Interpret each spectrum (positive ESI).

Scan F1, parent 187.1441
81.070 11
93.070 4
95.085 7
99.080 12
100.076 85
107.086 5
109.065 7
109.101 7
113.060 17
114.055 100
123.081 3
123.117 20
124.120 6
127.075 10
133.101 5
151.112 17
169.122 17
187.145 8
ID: C9H19N2O2+; most likely C9H18N2O2 as [M+H]+. No structure assigned. Retention time: 4.9 min.
Annotated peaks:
  187.145 = C9H19N2O2+ precursor
  127.075 = C7H11O2+
  114.055 = C5H8NO2+
  113.060 = C6H9O2+
  109.101 = C8H13+
  109.065 = C7H9O+
  107.086 = C8H11+
  100.076 = C5H10NO+
  99.080 = C6H11O+
  95.085 = C7H11+
  81.070 = C6H9+

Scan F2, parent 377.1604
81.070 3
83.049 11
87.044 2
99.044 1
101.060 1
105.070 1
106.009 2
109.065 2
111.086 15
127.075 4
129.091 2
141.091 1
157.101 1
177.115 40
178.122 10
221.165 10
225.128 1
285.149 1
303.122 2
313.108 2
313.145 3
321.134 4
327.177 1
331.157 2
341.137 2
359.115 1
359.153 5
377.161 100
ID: Best ion formula, uncertain: C20H25O7+. May be an in-source fragment. Retention time: 4.3 min.

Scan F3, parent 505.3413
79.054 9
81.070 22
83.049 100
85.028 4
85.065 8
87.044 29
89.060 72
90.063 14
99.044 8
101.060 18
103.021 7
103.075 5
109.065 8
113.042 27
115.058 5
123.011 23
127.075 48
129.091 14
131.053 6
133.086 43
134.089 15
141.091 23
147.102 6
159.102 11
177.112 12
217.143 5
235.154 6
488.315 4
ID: By mass alone: 159.102 C8H15O3+, 147.102 C7H15O3+, 141.091 C8H13O2+, 133.086 C6H13O3+, 129.091 C7H13O2+, 127.075 C7H11O2+, 109.065 C7H9O+, 101.060 C5H9O2+, 99.044 C5H7O2+, 89.060 C4H9O2+, 87.044 C4H7O2+, 85.065 C5H9O+, 83.049 C5H7O+, 81.070 C6H9+, 79.054 C6H7+. Possible markers: 133.086 (polyethylene glycol unit), 89.060 (polyethylene glycol unit). Candidate ion formulas, none certain: C24H49N4O5S+, score 0.15. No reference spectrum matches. Retention time: 4.9 min.

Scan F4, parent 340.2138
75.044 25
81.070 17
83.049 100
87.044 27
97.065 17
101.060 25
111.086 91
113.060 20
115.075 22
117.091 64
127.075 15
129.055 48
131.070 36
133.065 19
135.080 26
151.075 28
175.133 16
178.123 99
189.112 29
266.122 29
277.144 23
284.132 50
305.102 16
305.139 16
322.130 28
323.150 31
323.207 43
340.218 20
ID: By mass alone: 151.075 C9H11O2+, 135.080 C9H11O+, 131.070 C6H11O3+, 129.055 C6H9O3+, 127.075 C7H11O2+, 117.091 C6H13O2+, 115.075 C6H11O2+, 113.060 C6H9O2+, 101.060 C5H9O2+, 97.065 C6H9O+, 87.044 C4H7O2+, 83.049 C5H7O+, 81.070 C6H9+, 75.044 C3H7O2+. Formula: undetermined. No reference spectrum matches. Retention time: 4.4 min.

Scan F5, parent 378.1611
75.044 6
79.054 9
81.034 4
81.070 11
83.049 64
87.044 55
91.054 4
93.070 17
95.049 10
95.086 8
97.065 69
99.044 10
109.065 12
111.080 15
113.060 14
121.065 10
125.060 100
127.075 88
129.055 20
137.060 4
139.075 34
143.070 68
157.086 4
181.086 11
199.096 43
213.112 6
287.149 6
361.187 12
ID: Candidate ion formulas, none certain: C12H28NO12+, score 0.81. The first would be C12H24O12 as [M+NH4]+. Under C12H28NO12+: peaks explained: 213.112 C11H17O4+, 199.096 C10H15O4+, 181.086 C10H13O3+, 157.086 C8H13O3+, 143.070 C7H11O3+, 139.075 C8H11O2+, 137.060 C8H9O2+, 129.055 C6H9O3+, 127.075 C7H11O2+, 125.060 C7H9O2+, 121.065 C8H9O+, 113.060 C6H9O2+, 111.080 C7H11O+, 109.065 C7H9O+, 99.044 C5H7O2+, 97.065 C6H9O+, 95.086 C7H11+, 95.049 C6H7O+, 93.070 C7H9+, 91.054 C7H7+, 87.044 C4H7O2+, 83.049 C5H7O+, 81.070 C6H9+, 81.034 C5H5O+, 79.054 C6H7+, 75.044 C3H7O2+. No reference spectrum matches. Retention time: 5.1 min.

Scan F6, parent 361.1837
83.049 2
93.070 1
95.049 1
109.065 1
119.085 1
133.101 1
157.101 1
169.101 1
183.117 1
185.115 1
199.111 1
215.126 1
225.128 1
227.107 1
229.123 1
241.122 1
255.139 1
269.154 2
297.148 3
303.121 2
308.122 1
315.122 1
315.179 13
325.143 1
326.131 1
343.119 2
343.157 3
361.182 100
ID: Best ion formula, uncertain: C15H30NaO8+. This ion alone may not settle the call. Retention time: 5.0 min.

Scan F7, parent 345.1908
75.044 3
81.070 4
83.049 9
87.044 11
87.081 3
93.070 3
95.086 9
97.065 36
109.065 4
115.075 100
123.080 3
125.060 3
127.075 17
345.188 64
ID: Candidate ion formulas, none certain: C17H29O7+, score 0.90. Under C17H29O7+: main product ions: 127.075 C7H11O2+, 115.075 C6H11O2+, 97.065 C6H9O+, 95.086 C7H11+, 87.044 C4H7O2+, 83.049 C5H7O+. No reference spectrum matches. Retention time: 5.0 min.

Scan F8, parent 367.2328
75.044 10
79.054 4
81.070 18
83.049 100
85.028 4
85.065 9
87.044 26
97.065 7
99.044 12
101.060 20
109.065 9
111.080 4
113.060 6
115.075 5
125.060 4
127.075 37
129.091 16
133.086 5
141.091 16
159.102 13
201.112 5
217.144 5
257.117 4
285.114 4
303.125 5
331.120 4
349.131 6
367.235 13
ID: C17H35O8+; most likely C17H34O8 as [M+H]+. No structure assigned. Retention time: 4.5 min.
Annotated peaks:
  367.235 = C17H35O8+ precursor
  217.144 = C11H21O4+
  201.112 = C10H17O4+
  159.102 = C8H15O3+
  141.091 = C8H13O2+
  133.086 = C6H13O3+
  129.091 = C7H13O2+
  127.075 = C7H11O2+
  125.060 = C7H9O2+
  115.075 = C6H11O2+
  113.060 = C6H9O2+
  111.080 = C7H11O+
  109.065 = C7H9O+
  101.060 = C5H9O2+
  99.044 = C5H7O2+
  97.065 = C6H9O+
  87.044 = C4H7O2+
  85.065 = C5H9O+
  83.049 = C5H7O+
  81.070 = C6H9+
  75.044 = C3H7O2+

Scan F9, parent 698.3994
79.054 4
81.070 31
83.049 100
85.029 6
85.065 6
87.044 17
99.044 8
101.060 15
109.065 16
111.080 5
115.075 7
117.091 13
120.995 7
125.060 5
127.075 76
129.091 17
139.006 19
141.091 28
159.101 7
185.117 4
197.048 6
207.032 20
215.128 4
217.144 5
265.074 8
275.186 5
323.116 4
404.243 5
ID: By mass alone: 159.101 C8H15O3+, 141.091 C8H13O2+, 129.091 C7H13O2+, 127.075 C7H11O2+, 117.091 C6H13O2+, 115.075 C6H11O2+, 109.065 C7H9O+, 101.060 C5H9O2+, 99.044 C5H7O2+, 87.044 C4H7O2+, 85.065 C5H9O+, 85.029 C4H5O2+, 83.049 C5H7O+, 81.070 C6H9+. Formula: undetermined. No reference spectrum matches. Retention time: 5.8 min.

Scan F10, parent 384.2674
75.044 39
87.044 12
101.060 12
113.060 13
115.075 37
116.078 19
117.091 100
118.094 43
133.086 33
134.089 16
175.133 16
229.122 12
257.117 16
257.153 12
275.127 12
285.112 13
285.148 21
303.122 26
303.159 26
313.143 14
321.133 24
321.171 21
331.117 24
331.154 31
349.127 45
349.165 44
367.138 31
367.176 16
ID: By mass alone: 133.086 C6H13O3+, 117.091 C6H13O2+, 115.075 C6H11O2+, 113.060 C6H9O2+, 101.060 C5H9O2+, 87.044 C4H7O2+, 75.044 C3H7O2+. Possible markers: 133.086 (polyethylene glycol unit). Formula: undetermined. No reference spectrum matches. Retention time: 5.3 min.

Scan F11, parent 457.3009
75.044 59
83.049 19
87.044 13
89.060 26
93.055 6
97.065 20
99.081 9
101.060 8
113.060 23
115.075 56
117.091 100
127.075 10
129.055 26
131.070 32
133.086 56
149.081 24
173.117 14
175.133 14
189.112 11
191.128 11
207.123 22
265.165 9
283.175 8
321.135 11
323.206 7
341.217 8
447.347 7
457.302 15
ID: C21H45O10+; most likely C21H44O10 as [M+H]+. No structure assigned. Retention time: 5.1 min.
Annotated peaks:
  457.302 = C21H45O10+ precursor
  341.217 = C15H33O8+
  323.206 = C15H31O7+
  283.175 = C12H27O7+
  265.165 = C12H25O6+
  207.123 = C9H19O5+
  191.128 = C9H19O4+
  189.112 = C9H17O4+
  175.133 = C9H19O3+
  173.117 = C9H17O3+
  149.081 = C6H13O4+
  133.086 = C6H13O3+
  131.070 = C6H11O3+
  129.055 = C6H9O3+
  127.075 = C7H11O2+
  117.091 = C6H13O2+
  115.075 = C6H11O2+
  113.060 = C6H9O2+
  101.060 = C5H9O2+
  99.081 = C6H11O+
  97.065 = C6H9O+
  93.055 = C3H9O3+
  89.060 = C4H9O2+
  87.044 = C4H7O2+
  83.049 = C5H7O+
  75.044 = C3H7O2+

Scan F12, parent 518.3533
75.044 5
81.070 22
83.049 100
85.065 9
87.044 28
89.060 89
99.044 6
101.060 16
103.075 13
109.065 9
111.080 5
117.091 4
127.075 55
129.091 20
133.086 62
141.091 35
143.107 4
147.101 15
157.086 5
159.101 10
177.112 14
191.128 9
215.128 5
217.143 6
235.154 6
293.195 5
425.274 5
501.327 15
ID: C23H52NO11+; most likely C23H48O11 as [M+NH4]+. No structure assigned. Retention time: 5.2 min.
Annotated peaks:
  501.327 = C23H49O11+
  425.274 = C20H41O9+
  235.154 = C11H23O5+
  217.143 = C11H21O4+
  215.128 = C11H19O4+
  191.128 = C9H19O4+
  177.112 = C8H17O4+
  159.101 = C8H15O3+
  157.086 = C8H13O3+
  147.101 = C7H15O3+
  143.107 = C8H15O2+
  141.091 = C8H13O2+
  133.086 = C6H13O3+
  129.091 = C7H13O2+
  127.075 = C7H11O2+
  117.091 = C6H13O2+
  111.080 = C7H11O+
  109.065 = C7H9O+
  103.075 = C5H11O2+
  101.060 = C5H9O2+
  99.044 = C5H7O2+
  89.060 = C4H9O2+
  87.044 = C4H7O2+
  85.065 = C5H9O+
  83.049 = C5H7O+
  81.070 = C6H9+
  75.044 = C3H7O2+

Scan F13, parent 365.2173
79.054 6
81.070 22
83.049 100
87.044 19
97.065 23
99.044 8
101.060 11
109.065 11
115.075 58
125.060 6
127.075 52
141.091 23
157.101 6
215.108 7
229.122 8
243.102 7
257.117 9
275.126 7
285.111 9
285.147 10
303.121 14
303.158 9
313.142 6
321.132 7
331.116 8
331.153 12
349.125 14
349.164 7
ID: Best ion formula, uncertain: C17H33O8+. Retention time: 4.9 min.
Structure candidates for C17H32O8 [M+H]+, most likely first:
  bis[2-(2-methoxyethoxy)ethyl] 3,3-dimethylpentanedioate, COCCOCCOC(=O)CC(C)(C)CC(=O)OCCOCCOC 0.14
  COC1C(C)OC(C)C(OCC2OC(C)C(OC)C(O)C2OC)C1O 0.13
  bis[2-(2-methoxyethoxy)ethyl] 3-ethylpentanedioate, CCC(CC(=O)OCCOCCOC)CC(=O)OCCOCCOC 0.08
  something else 0.65
Annotated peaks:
  157.101 = C12H13+
  141.091 = C8H13O2+
  127.075 = C7H11O2+
  125.060 = C7H9O2+
  115.075 = C6H11O2+
  109.065 = C7H9O+
  101.060 = C5H9O2+
  99.044 = C5H7O2+
  97.065 = C6H9O+
  87.044 = C4H7O2+
  83.049 = C5H7O+
  81.070 = C6H9+
  79.054 = C6H7+

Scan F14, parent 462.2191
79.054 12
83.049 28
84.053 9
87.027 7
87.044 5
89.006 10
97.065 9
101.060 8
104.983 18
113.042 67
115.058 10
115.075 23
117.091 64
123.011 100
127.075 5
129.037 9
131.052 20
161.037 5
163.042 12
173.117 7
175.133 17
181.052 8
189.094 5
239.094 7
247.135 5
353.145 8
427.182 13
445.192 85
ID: Mass differences fit NH3 to 445.192, H2O + NH3 to 427.182. Candidate ion formulas, none certain: C25H33N3NaO2S+, score 0.54. The first would be C25H33N3O2S as [M+Na]+. Under C25H33N3NaO2S+: assigned ions: 445.192 C25H30N2NaO2S+, 189.094 C9H17O2S+, 131.052 C6H11OS+, 129.037 C6H9OS+, 127.075 C7H11O2+, 117.091 C6H13O2+, 115.075 C6H11O2+, 115.058 C6H11S+, 113.042 C6H9S+, 101.060 C5H9O2+, 97.065 C6H9O+, 89.006 C3H5OS+, 87.044 C4H7O2+, 87.027 C4H7S+, 83.049 C5H7O+, 79.054 C6H7+. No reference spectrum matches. Retention time: 5.9 min.

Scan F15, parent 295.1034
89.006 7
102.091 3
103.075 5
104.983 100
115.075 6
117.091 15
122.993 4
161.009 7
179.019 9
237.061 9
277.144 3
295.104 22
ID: Best ion formula, uncertain: C12H23O4S2+. This ion alone may not settle the call. Retention time: 5.2 min.
Annotated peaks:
  295.104 = C12H23O4S2+ precursor
  237.061 = C9H17O3S2+
  179.019 = C6H11O2S2+
  161.009 = C6H9OS2+
  117.091 = C6H13O2+
  115.075 = C6H11O2+
  104.983 = C3H5S2+
  103.075 = C5H11O2+
  89.006 = C3H5OS+

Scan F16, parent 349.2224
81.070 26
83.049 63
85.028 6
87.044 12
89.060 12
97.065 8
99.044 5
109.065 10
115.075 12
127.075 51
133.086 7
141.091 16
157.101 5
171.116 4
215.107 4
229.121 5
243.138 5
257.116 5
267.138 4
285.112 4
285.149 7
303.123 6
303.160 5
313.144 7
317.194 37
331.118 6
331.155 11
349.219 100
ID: By mass alone: 141.091 C8H13O2+, 133.086 C6H13O3+, 127.075 C7H11O2+, 115.075 C6H11O2+, 109.065 C7H9O+, 99.044 C5H7O2+, 97.065 C6H9O+, 89.060 C4H9O2+, 87.044 C4H7O2+, 85.028 C4H5O2+, 83.049 C5H7O+, 81.070 C6H9+. Possible markers: 89.060 (polyethylene glycol unit). Formula: undetermined. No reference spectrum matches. Retention time: 4.9 min.

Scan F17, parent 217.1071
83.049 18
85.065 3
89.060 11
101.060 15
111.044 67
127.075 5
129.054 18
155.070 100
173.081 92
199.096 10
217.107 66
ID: [M+H]+ of C10H16O5; best candidate, uncertain: Lactone G (AA-DEG), O=C1CCCCC(=O)OCCOCCO1. Retention time: 4.6 min.
Structure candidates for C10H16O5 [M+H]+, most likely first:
  Lactone G (AA-DEG), O=C1CCCCC(=O)OCCOCCO1 0.63
  something else 0.37
Annotated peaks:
  217.107 = C10H17O5+ precursor
  199.096 = C10H15O4+
  173.081 = C8H13O4+
  155.070 = C8H11O3+
  129.054 = C6H9O3+
  127.075 = C7H11O2+
  111.044 = C6H7O2+
  101.060 = C5H9O2+
  89.060 = C4H9O2+
  83.049 = C5H7O+

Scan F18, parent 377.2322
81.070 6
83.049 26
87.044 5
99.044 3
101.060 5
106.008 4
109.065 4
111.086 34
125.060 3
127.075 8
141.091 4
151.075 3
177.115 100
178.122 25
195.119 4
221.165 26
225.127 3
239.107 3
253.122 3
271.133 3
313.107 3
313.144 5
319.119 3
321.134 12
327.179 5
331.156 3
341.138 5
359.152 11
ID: By mass alone: 127.075 C7H11O2+, 83.049 C5H7O+, 81.070 C6H9+. Formula: undetermined. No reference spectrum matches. Retention time: 4.3 min.

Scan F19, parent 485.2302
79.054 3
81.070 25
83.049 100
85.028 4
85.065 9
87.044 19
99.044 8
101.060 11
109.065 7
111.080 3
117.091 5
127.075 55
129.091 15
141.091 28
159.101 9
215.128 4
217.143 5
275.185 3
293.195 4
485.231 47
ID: Candidate ion formulas, none certain: C24H38O8P+, score 0.84. Under C24H38O8P+: fragments: 217.143 C11H21O4+, 159.101 C8H15O3+, 141.091 C8H13O2+, 129.091 C7H13O2+, 127.075 C7H11O2+, 117.091 C6H13O2+, 109.065 C7H9O+, 101.060 C5H9O2+, 99.044 C5H7O2+, 87.044 C4H7O2+, 85.065 C5H9O+, 85.028 C4H5O2+, 83.049 C5H7O+, 81.070 C6H9+. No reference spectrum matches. Retention time: 6.0 min.

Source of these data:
Source given for the study: environmental samples
MS platform: Q Exactive
Preparation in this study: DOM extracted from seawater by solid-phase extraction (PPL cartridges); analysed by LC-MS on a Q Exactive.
Extract: solid-phase extraction (PPL)
Setting: coral reef
Material: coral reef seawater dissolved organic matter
Method: Q Exactive LC-MS
Dataset: DOM - Curacao Coral Reef
